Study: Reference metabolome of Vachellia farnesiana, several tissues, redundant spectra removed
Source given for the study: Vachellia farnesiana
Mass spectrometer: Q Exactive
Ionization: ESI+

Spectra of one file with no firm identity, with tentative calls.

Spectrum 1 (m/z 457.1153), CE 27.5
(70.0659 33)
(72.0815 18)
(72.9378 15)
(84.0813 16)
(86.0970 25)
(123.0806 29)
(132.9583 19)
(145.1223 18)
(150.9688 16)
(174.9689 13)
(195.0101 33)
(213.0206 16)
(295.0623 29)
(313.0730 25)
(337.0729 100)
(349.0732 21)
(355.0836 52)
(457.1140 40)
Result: Losses from the precursor: C6H10O5 to 295.0623. By mass alone: 145.1223 C8H17O2+, 123.0806 C8H11O+, 84.0813 C5H10N+. Possible markers: 84.0813 (lysine or pipecolate immonium).

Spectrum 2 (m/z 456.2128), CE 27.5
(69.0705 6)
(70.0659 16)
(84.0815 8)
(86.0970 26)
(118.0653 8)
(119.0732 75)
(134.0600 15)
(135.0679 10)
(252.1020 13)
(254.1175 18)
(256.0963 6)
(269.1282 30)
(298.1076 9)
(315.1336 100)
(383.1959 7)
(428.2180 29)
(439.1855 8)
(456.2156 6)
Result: Tentatively Renieramide, CC(C)CC1NC(=O)C(N)Cc2ccc(O)c(c2)Oc2ccc(cc2)CC(C(=O)O)NC1=O or a related isomer (C24H29N3O6, [M+H]+). Class: Carboxylic acids and derivatives.
Structure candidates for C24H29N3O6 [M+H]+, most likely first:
  Renieramide, CC(C)CC1NC(=O)C(N)Cc2ccc(O)c(c2)Oc2ccc(cc2)CC(C(=O)O)NC1=O, p=0.35
  CCC(C)C1NC(=O)C(N)Cc2ccc(O)c(c2)Oc2ccc(cc2)CC(C(=O)O)NC1=O (in silico), p=0.07
  none of these, p=0.58
Assigned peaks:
  456.2156 C24H30N3O6+ precursor
  439.1855 C24H27N2O6+ loss of NH3
  428.2180 C23H30N3O5+ loss of CO
  383.1959 C22H27N2O4+ loss of C2H3NO2
  315.1336 C17H19N2O4+ loss of C7H11NO2
  298.1076 C17H16NO4+ loss of C7H14N2O2
  269.1282 C16H17N2O2+ loss of C8H13NO4
  256.0963 C15H14NO3+
  254.1175 C16H16NO2+
  252.1020 C16H14NO2+
  135.0679 C8H9NO+•
  134.0600 C8H8NO+
  119.0732 C8H9N+•
  118.0653 C8H8N+
  86.0970 C5H12N+
  84.0815 C5H10N+
  70.0659 C4H8N+
  69.0705 C5H9+

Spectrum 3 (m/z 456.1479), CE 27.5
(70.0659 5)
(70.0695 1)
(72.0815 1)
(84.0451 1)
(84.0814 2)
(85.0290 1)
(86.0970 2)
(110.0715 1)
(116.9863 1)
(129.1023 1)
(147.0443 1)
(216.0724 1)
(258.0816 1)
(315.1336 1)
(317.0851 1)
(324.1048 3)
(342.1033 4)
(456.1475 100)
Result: By mass alone: 129.1023 C6H13N2O+, 110.0715 C5H8N3+, 86.0970 C5H12N+, 85.0290 C4H5O2+. Possible markers: 110.0715 (histidine immonium), 86.0970 (leucine or isoleucine immonium).

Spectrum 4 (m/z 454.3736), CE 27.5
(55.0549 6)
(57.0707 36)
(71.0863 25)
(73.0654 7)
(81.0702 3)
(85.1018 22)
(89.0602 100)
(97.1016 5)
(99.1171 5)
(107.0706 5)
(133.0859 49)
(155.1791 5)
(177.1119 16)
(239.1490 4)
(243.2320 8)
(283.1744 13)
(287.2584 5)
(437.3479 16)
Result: Tentatively CCCCCCCCCCCOCCOCCOCCOCCOCCOCCO or a related isomer (C23H48O7, [M+NH4]+). Class: Organooxygen compounds.
Structure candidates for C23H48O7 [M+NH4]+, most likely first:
  CCCCCCCCCCCOCCOCCOCCOCCOCCOCCO, p=0.66
  none of these, p=0.34
Assigned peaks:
  437.3479 C23H49O7+ loss of NH3
  283.1744 C12H27O7+ loss of C11H25N
  243.2320 C15H31O2+
  177.1119 C8H17O4+
  155.1791 C11H23+
  133.0859 C6H13O3+
  107.0706 C4H11O3+
  99.1171 C7H15+
  97.1016 C7H13+
  89.0602 C4H9O2+
  85.1018 C6H13+
  73.0654 C4H9O+
  71.0863 C5H11+
  57.0707 C4H9+
  55.0549 C4H7+

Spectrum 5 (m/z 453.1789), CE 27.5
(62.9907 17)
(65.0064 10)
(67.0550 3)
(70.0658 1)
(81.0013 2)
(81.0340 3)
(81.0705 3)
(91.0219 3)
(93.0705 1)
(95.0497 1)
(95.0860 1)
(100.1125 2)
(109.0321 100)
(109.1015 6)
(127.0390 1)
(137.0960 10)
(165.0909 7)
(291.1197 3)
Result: By mass alone: 137.0960 C9H13O+, 109.1015 C8H13+.

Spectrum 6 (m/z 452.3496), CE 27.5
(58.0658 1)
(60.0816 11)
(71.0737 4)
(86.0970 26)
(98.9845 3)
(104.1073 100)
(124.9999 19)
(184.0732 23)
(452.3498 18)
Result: Tentatively 8-decoxyoctyl 2-(trimethylazaniumyl)ethyl phosphate, CCCCCCCCCCOCCCCCCCCOP(=O)([O-])OCC[N+](C)(C)C or a related isomer (C23H50NO5P, [M+H]+).
Assigned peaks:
  452.3498 C23H51NO5P+ precursor
  184.0732 C5H15NO4P+
  124.9999 C2H6O4P+
  104.1073 C5H14NO+
  86.0970 C5H12N+
  60.0816 C3H10N+

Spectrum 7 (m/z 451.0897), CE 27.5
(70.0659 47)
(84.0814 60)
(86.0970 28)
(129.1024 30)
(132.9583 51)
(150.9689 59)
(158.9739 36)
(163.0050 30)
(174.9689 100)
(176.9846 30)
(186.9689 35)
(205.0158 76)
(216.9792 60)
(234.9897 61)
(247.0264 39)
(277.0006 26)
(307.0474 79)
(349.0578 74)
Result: By mass alone: 129.1024 C6H13N2O+, 86.0970 C5H12N+. Possible markers: 86.0970 (leucine or isoleucine immonium).

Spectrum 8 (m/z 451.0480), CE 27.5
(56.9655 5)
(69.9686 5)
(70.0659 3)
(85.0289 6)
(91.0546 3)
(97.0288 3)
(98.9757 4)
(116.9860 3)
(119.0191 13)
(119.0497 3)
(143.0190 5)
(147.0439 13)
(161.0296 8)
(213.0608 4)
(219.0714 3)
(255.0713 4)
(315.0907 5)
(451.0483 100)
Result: By mass alone: 97.0288 C5H5O2+, 91.0546 C7H7+, 85.0289 C4H5O2+. Possible markers: 91.0546 (benzyl or tropylium).

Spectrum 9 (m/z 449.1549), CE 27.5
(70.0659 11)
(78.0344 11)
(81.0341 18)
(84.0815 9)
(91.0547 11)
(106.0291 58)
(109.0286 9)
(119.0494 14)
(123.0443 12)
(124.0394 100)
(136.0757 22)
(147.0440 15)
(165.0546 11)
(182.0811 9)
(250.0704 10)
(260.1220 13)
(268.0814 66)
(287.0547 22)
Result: Tentative formulas, best first: C21H25N2O9+ (score 0.90, explains 69%). Top candidate: [M+H]+ of C21H24N2O9. Assuming C21H25N2O9+: assigned ions: 287.0547 C15H11O6+, 268.0814 C12H14NO6+, 250.0704 C12H12NO5+, 182.0811 C9H12NO3+, 165.0546 C9H9O3+, 147.0440 C9H7O2+, 136.0757 C8H10NO+, 124.0394 C6H6NO2+, 123.0443 C7H7O2+, 119.0494 C8H7O+, 109.0286 C6H5O2+, 106.0291 C6H4NO+, 91.0547 C7H7+, 84.0815 C5H10N+, 81.0341 C5H5O+, 78.0344 C5H4N+, 70.0659 C4H8N+.

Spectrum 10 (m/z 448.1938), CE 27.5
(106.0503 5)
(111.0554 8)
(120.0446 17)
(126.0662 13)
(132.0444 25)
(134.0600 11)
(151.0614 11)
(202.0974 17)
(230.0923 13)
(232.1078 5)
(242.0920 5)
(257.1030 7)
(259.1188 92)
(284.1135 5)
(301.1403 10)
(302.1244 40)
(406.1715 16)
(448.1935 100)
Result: Tentatively NC1=NC2NCC(CNc3ccc(C(=O)NC(CCC(=O)O)C(=O)O)cc3)NC2C(=O)N1 or a related isomer (C19H25N7O6, [M+H]+). Class: Carboxylic acids and derivatives.
Structure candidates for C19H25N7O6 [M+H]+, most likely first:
  NC1=NC2NCC(CNc3ccc(C(=O)NC(CCC(=O)O)C(=O)O)cc3)NC2C(=O)N1, p=0.37
  none of these, p=0.63
Assigned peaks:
  448.1935 C19H26N7O6+ precursor
  406.1715 C18H24N5O6+ loss of CH2N2
  302.1244 C14H16N5O3+ loss of C5H10N2O3
  242.0920 C13H12N3O2+
  232.1078 C12H14N3O2+
  230.0923 C12H12N3O2+
  202.0974 C11H12N3O+
  151.0614 C6H7N4O+
  134.0600 C8H8NO+
  132.0444 C8H6NO+
  126.0662 C5H8N3O+
  120.0446 C7H6NO+
  111.0554 C5H7N2O+
  106.0503 C3H8NO3+

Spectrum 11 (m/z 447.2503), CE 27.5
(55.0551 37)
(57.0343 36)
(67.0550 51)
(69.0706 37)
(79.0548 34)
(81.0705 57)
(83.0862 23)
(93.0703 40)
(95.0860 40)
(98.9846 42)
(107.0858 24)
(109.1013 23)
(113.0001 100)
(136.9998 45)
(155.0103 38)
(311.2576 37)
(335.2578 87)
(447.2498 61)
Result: Best ion formula, uncertain: C22H40O7P+.
Structure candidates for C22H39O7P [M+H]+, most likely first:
  CCC=CCC=CCC=CCCCCCCCC(=O)OCC(O)COP(=O)(O)OC (in silico), p=0.17
  none of these, p=0.83
Assigned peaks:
  447.2498 C22H40O7P+ precursor
  335.2578 C21H35O3+ loss of CH5O4P
  311.2576 C19H35O3+ loss of C3H5O4P
  155.0103 C3H8O5P+
  136.9998 C3H6O4P+
  113.0001 CH6O4P+
  109.1013 C8H13+
  107.0858 C8H11+
  98.9846 H4O4P+
  95.0860 C7H11+
  93.0703 C7H9+
  83.0862 C6H11+
  81.0705 C6H9+
  79.0548 C6H7+
  69.0706 C5H9+
  67.0550 C5H7+
  57.0343 C3H5O+
  55.0551 C4H7+

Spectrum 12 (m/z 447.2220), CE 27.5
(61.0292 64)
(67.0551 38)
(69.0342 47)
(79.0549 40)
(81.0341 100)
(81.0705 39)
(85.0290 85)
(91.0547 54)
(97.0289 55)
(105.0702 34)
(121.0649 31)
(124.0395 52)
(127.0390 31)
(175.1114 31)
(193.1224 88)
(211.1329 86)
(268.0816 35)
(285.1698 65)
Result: Losses from the precursor: C6H10O5 to 285.1698. By mass alone: 127.0390 C6H7O3+, 124.0395 C6H6NO2+, 121.0649 C8H9O+, 105.0702 C8H9+, 97.0289 C5H5O2+, 91.0547 C7H7+. Possible markers: 91.0547 (benzyl or tropylium).

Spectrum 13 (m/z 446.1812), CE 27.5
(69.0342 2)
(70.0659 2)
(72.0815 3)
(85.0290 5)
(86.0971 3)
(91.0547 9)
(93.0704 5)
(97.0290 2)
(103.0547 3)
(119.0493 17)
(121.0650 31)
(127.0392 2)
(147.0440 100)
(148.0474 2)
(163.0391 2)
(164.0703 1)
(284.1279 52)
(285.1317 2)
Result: Tentatively O=C(C=Cc1ccc(OC2OC(CO)C(O)C(O)C2O)cc1)NCCc1ccc(O)cc1 or a related isomer (C23H27NO8, [M+H]+).
Structure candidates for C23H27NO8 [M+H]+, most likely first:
  O=C(C=Cc1ccc(O)cc1)NCCc1ccc(OC2OC(CO)C(O)C(O)C2O)cc1, p=0.30
  O=C(C=Cc1ccc(OC2OC(CO)C(O)C(O)C2O)cc1)NCCc1ccc(O)cc1, p=0.30
  none of these, p=0.40
Assigned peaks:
  284.1279 C17H18NO3+ loss of C6H10O5
  147.0440 C9H7O2+
  121.0650 C8H9O+
  119.0493 C8H7O+
  93.0704 C7H9+
  91.0547 C7H7+
  85.0290 C4H5O2+

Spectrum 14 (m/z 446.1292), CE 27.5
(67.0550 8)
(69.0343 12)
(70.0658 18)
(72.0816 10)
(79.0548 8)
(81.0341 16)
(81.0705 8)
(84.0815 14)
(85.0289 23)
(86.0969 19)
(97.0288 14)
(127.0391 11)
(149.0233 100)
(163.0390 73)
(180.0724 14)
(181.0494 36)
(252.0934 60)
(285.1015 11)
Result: Best ion formula, uncertain: C18H24NO12+.
Assigned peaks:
  181.0494 C9H9O4+
  163.0390 C9H7O3+
  149.0233 C8H5O3+
  127.0391 C6H7O3+
  97.0288 C5H5O2+
  85.0289 C4H5O2+
  81.0705 C6H9+
  81.0341 C5H5O+
  79.0548 C6H7+
  69.0343 C4H5O+
  67.0550 C5H7+

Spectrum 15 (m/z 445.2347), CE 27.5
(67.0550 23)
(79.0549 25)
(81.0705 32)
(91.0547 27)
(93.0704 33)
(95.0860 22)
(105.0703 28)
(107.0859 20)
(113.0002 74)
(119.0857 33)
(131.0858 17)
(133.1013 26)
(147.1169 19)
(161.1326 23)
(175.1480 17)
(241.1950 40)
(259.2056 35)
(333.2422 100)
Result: Ion C22H38O7P+, likely [M+H]+ of C22H37O7P; structure open.
Structure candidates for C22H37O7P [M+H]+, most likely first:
  CCC=CCC=CCC=CCC=CCCCCC(=O)OCC(O)COP(=O)(O)OC (in silico), p=0.08
  CCC=CCC=CCC=CCC=CCCCCC(=O)OC(CO)COP(=O)(O)OC (in silico), p=0.03
  none of these, p=0.89
Assigned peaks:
  333.2422 C21H33O3+ loss of CH5O4P
  259.2056 C18H27O+ loss of C4H11O6P
  241.1950 C18H25+
  175.1480 C13H19+
  161.1326 C12H17+
  147.1169 C11H15+
  133.1013 C10H13+
  131.0858 C10H11+
  119.0857 C9H11+
  113.0002 CH6O4P+
  107.0859 C8H11+
  105.0703 C8H9+
  95.0860 C7H11+
  93.0704 C7H9+
  91.0547 C7H7+
  81.0705 C6H9+
  79.0549 C6H7+
  67.0550 C5H7+

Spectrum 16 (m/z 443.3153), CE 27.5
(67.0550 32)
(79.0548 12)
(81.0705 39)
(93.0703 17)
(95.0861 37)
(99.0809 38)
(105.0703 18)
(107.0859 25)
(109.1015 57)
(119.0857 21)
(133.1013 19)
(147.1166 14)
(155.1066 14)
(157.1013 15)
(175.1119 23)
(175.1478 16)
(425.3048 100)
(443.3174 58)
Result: Ion C28H43O4+, likely [M+H]+ of C28H42O4; structure open.
Assigned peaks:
  443.3174 C28H43O4+ precursor
  425.3048 C28H41O3+ loss of H2O
  175.1478 C13H19+
  175.1119 C12H15O+
  157.1013 C12H13+
  155.1066 C9H15O2+
  147.1166 C11H15+
  133.1013 C10H13+
  119.0857 C9H11+
  109.1015 C8H13+
  107.0859 C8H11+
  105.0703 C8H9+
  99.0809 C6H11O+
  95.0861 C7H11+
  93.0703 C7H9+
  81.0705 C6H9+
  79.0548 C6H7+
  67.0550 C5H7+

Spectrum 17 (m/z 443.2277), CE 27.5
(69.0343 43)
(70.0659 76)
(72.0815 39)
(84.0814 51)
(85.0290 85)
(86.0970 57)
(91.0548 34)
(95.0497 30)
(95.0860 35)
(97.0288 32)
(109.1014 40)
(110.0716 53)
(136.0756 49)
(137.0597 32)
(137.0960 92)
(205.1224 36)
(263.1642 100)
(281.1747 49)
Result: Losses from the precursor: C6H10O5 to 281.1747, C6H12O6 to 263.1642. By mass alone: 137.0960 C9H13O+, 136.0756 C8H10NO+, 110.0716 C5H8N3+, 109.1014 C8H13+, 97.0288 C5H5O2+, 95.0860 C7H11+, 95.0497 C6H7O+, 91.0548 C7H7+, 85.0290 C4H5O2+. Possible markers: 136.0756 (tyrosine immonium), 110.0716 (histidine immonium), 91.0548 (benzyl or tropylium).

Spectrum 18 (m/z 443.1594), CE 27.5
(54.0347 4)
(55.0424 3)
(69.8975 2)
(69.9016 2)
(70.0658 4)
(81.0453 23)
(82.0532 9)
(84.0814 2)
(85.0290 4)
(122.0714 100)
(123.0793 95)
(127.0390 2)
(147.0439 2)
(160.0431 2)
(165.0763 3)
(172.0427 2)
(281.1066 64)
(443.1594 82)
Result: Best ion formula, uncertain: C18H27N4O7S+.
Structure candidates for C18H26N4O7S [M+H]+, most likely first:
  Cc1ncc(Cn2c(C)c(CCOC3OC(CO)C(O)C(O)C3O)sc2=O)c(N)n1 (in silico), p=0.17
  none of these, p=0.83
Assigned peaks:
  443.1594 C18H27N4O7S+ precursor
  281.1066 C12H17N4O2S+ loss of C6H10O5
  123.0793 C6H9N3+•
  122.0714 C6H8N3+
  81.0453 C4H5N2+
  54.0347 C3H4N+

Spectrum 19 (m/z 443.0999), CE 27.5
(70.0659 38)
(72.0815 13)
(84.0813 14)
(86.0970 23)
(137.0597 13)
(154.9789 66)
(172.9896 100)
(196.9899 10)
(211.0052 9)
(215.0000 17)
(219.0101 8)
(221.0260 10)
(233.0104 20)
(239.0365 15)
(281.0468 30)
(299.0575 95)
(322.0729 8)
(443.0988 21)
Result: Probably not a sample metabolite as such: iron adduct ion, FeC18H27O9+.

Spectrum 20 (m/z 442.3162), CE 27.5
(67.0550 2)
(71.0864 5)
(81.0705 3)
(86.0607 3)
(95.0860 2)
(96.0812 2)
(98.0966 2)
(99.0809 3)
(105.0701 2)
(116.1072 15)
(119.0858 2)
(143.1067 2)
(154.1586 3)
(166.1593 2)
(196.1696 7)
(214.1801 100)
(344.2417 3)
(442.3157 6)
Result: Ion C24H44NO6+, likely [M+H]+ of C24H43NO6; structure open.
Assigned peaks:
  442.3157 C24H44NO6+ precursor
  214.1801 C12H24NO2+
  196.1696 C12H22NO+
  116.1072 C6H14NO+
  71.0864 C5H11+

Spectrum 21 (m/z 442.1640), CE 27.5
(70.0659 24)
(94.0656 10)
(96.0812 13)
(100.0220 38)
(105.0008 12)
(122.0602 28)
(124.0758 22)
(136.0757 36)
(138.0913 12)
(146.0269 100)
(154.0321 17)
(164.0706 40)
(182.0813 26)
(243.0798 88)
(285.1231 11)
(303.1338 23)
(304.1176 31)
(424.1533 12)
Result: Losses from the precursor: H2O to 424.1533. Tentative formulas, best first: C19H28N3O7S+ (score 0.69, explains 92%). Top candidate: [M+H]+ of C19H27N3O7S. Assuming C19H28N3O7S+: fragment formulas: 424.1533 C19H26N3O6S+, 303.1338 C16H19N2O4+, 285.1231 C16H17N2O3+, 182.0813 C9H12NO3+, 164.0706 C9H10NO2+, 154.0321 C7H8NOS+, 146.0269 C5H8NO2S+, 138.0913 C8H12NO+, 136.0757 C8H10NO+, 124.0758 C7H10NO+, 122.0602 C7H8NO+, 105.0008 C3H5O2S+, 100.0220 C4H6NS+, 96.0812 C6H10N+, 94.0656 C6H8N+, 70.0659 C4H8N+.

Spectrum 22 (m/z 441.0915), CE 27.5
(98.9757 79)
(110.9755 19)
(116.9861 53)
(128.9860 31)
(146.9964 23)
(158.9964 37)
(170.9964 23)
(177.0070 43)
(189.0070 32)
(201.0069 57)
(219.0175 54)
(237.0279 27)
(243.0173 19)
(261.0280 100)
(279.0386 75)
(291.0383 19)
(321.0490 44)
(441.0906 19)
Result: Reads as metal adduct ion.

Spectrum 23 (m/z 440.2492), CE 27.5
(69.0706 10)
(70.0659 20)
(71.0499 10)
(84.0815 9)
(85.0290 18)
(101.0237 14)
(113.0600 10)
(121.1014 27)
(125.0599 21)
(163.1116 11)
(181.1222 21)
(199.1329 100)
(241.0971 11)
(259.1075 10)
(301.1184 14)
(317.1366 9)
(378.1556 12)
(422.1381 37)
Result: By mass alone: 163.1116 C11H15O+, 125.0599 C7H9O2+, 121.1014 C9H13+, 113.0600 C6H9O2+, 101.0237 C4H5O3+.

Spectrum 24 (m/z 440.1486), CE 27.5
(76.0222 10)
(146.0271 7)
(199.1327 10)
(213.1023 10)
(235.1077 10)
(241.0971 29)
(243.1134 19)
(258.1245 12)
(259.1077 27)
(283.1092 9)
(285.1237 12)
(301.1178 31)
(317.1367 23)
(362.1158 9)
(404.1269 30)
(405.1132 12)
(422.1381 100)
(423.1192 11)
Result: Ion C19H26N3O7S+, likely [M+H]+ of C19H25N3O7S; structure open.
Assigned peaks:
  422.1381 C19H24N3O6S+ loss of H2O
  405.1132 C19H21N2O6S+ loss of H2O + NH3
  404.1269 C19H22N3O5S+ loss of 2 H2O
  317.1367 C16H19N3O4+•
  301.1178 C16H17N2O4+ loss of C3H9NO3S
  285.1237 C16H17N2O3+ loss of C3H9NO4S
  259.1077 C14H15N2O3+ loss of C5H11NO4S
  258.1245 C14H16N3O2+ loss of C5H10O5S
  243.1134 C14H15N2O2+ loss of C5H11NO5S
  241.0971 C14H13N2O2+ loss of C5H13NO5S
  235.1077 C12H15N2O3+
  213.1023 C13H13N2O+
  199.1327 C11H19O3+
  146.0271 C5H8NO2S+
  76.0222 C2H6NS+

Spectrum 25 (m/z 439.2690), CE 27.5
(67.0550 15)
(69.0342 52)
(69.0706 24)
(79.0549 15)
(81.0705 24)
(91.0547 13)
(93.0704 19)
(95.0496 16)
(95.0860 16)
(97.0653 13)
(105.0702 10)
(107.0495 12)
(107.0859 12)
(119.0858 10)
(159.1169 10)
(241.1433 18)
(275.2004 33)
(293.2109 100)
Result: Best ion formula, uncertain: C24H39O7+.
Assigned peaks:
  293.2109 C18H29O3+ loss of C6H10O4
  275.2004 C18H27O2+ loss of C6H12O5
  241.1433 C13H21O4+ loss of C11H18O3
  159.1169 C12H15+
  119.0858 C9H11+
  107.0859 C8H11+
  107.0495 C7H7O+
  105.0702 C8H9+
  97.0653 C6H9O+
  95.0860 C7H11+
  95.0496 C6H7O+
  93.0704 C7H9+
  91.0547 C7H7+
  81.0705 C6H9+
  79.0549 C6H7+
  69.0706 C5H9+
  69.0342 C4H5O+
  67.0550 C5H7+
